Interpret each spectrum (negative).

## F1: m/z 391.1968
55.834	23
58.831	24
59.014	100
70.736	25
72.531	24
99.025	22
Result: Best ion formula, uncertain: C18H31O9-. This scan alone may not settle the call. The spectrum may be mixed. Retention 9.6 min. Collision energy 30.

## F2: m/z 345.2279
59.014	100	C2H3O2-
80.010	13
87.009	37	C3H3O3-
95.050	14	C6H7O-
98.907	13
113.061	19	C6H9O2-
173.224	13
Result: Best ion formula, uncertain: C18H33O6-. The spectrum may be mixed. Retention 9.6 min. Collision energy 30.

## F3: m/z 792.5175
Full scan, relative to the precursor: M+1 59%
128.918	4
168.007	6	C3H7NO5P-
168.044	3
257.229	14
281.249	14	C18H33O2-
282.253	11
283.264	57	C18H35O2-
284.265	5
287.761	4
299.695	3
301.173	4
301.217	100	C20H29O2-
302.222	24
303.225	8
384.065	3
490.293	4
508.308	9
637.040	4
792.519	30	C44H75NO9P- precursor
Result: Ion C44H75NO9P-, likely [M-H]- of C44H76NO9P; structure open. Likely class: Glycerophospholipids. Retention 9.6 min. Collision energy 30.
Structure candidates for C44H76NO9P [M-H]-, most likely first: CCC=CCC=CCC=CCC=CCC=CCCCC(=O)OCC(COP(=O)(O)OCCNC(=O)CCCCC)OC(=O)CCCCCCCCCCCC (0.11) | CCC=CCC=CCC=CCC=CCC=CCCCC(=O)OC(COC(=O)CCCCCCCCCCCCCCCCC)COP(=O)(O)OCCNC=O (in silico) (0.05) | CCC=CCC=CCC=CCC=CCC=CCCCC(=O)OC(COC(=O)CCCCCCCCCCCC)COP(=O)(O)OCCNC(=O)CCCCC (0.04) | CCC=CCC=CCC=CCC=CCC=CCCCC(=O)OC(COC(=O)CC)COP(=O)(O)OCCNC(=O)CCCCCCCCCCCCCCC (0.03) | none of these (0.77)

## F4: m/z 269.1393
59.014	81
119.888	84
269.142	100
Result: Best ion formula, uncertain: C14H21O5-. This scan alone may not settle the call. The spectrum may be mixed. Retention 9.7 min. Collision energy 30.

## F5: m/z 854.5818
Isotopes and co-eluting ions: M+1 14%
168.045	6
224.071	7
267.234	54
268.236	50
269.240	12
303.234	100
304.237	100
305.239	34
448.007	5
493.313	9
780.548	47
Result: Best ion formula, uncertain: C47H83NO10P-. The selected precursor is its M+2 isotope peak. Retention 9.7 min. Collision energy 30.

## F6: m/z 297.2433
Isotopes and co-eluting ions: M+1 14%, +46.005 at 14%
57.035	2	C3H5O-
59.014	4	C2H3O2-
73.029	1	C3H5O2-
83.050	1	C5H7O-
87.009	2	C3H3O3-
97.066	1	C6H9O-
111.045	1	C6H7O2-
113.061	1	C6H9O2-
121.029	2
123.081	1	C8H11O-
127.040	1	C6H7O3-
137.061	1	C8H9O2-
149.098	1	C10H13O-
151.076	1	C9H11O2-
155.071	1	C8H11O3-
165.092	1
167.071	1
171.103	1	C9H15O3-
215.093	2
253.145	1
253.181	2	C15H25O3- (loss of C3H8)
253.217	1	C16H29O2- (loss of C2H4O)
253.254	1	C17H33O- (loss of CO2)
279.197	1
297.243	100	C18H33O3- precursor
Result: Ion C18H33O3-, likely [M-H]- of C18H34O3; structure open. Retention 9.7 min. Collision energy 30.

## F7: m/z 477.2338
57.035	26	C3H5O-
59.014	100	C2H3O2-
97.066	35	C6H9O-
113.061	33	C6H9O2-
128.025	19
192.932	20
336.327	18
439.878	20
Result: Best ion formula, uncertain: C22H37O11-. The spectrum may be mixed. Retention 9.7 min. Collision energy 30.

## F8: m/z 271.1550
58.914	36
59.014	100	C2H3O2-
87.008	46	C3H3O3-
173.949	47
183.102	47	C10H15O3- (loss of C4H8O2)
218.145	38
227.129	41	C12H19O4- (loss of C2H4O)
271.155	45	C14H23O5- precursor
Result: Best ion formula, uncertain: C14H23O5-. The spectrum may be mixed. Retention 9.7 min. Collision energy 30.

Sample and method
Organism: Caenorhabditis elegans
Mass spectrometer: Thermo Orbitrap ID-X Tribrid
Preparation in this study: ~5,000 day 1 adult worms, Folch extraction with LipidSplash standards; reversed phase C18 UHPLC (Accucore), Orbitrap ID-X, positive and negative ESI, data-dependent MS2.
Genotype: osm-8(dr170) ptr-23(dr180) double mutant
Method: negative mode lipidomics, C18
Medium: NGM plates with OP50, 51 mM NaCl
Material: whole worms (day 1 adults)
Time: day 1 adult
Data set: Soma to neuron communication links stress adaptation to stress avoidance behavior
